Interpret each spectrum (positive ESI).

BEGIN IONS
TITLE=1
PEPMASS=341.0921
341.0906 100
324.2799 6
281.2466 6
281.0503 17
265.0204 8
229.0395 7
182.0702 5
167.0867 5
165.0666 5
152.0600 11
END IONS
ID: Likely formula C19H17O4P ([M+H]+, ion C19H18O4P+). Retention 404 s.

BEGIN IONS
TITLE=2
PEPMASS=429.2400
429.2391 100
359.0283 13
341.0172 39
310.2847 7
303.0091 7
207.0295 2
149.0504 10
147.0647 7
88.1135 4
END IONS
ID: Tentative composition C20H39NaO6P+. This ion alone may not settle the call. Retention 404 s.

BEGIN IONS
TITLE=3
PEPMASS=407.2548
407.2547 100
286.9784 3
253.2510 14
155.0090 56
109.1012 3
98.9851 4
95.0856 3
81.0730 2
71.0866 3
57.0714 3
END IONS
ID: Tentative composition C20H40O6P+. Class: Glycerophospholipids. Retention 406 s.
Peaks:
- 71.0866 C5H11+
- 95.0856 C7H11+
- 98.9851 H4O4P+
- 109.1012 C8H13+
- 155.0090 C3H8O5P+
- 253.2510 C17H33O+
- 407.2547 C20H40O6P+ (precursor)
Candidates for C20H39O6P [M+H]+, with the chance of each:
- CCCCCCCCCCCCCCCCC(=O)OCC1COP(=O)(O)O1 (31%)
- other (69%)

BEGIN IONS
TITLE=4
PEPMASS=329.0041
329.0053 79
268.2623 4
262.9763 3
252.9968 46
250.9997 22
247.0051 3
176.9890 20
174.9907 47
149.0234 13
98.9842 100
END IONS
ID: Tentative formulas, best first: C6H11N4O8P2+, score 0.17. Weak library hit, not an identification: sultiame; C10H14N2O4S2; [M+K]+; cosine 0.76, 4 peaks. Retention 410 s.

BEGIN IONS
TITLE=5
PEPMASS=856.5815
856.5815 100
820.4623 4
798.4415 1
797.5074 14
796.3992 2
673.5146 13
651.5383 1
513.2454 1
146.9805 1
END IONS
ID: Likely formula C48H84NO8P ([M+Na]+, ion C48H84NNaO8P+). Class: Glycerophospholipids. Retention 413 s.
Peaks:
- 146.9805 C2H5NaO4P+
- 797.5074 C45H75NaO8P+ (C3H9N lost)
- 856.5815 C48H84NNaO8P+ (precursor)

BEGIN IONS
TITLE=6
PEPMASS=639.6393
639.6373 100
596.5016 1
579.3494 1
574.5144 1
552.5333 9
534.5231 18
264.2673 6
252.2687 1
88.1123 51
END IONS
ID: Fragments with one fitting formula: 88.1123 C5H14N+. Tentative formulas, best first: C40H83N2O3+, score 0.48. Retention 428 s.

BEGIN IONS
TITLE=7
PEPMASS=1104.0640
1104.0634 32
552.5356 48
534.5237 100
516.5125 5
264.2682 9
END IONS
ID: Tentative composition C70H139N2O6+. Much of the strong signal is not assigned to this ion. Retention 430 s.

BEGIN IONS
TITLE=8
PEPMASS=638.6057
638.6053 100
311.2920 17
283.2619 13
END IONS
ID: Tentative composition C40H80NO4+. This scan alone may not settle the call. Retention 449 s.
Peaks:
- 283.2619 C18H35O2+
- 311.2920 C20H39O2+
- 638.6053 C40H80NO4+ (precursor)

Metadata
Method: QTOF positive mode
Material: lipid standards
Run type: standard
Data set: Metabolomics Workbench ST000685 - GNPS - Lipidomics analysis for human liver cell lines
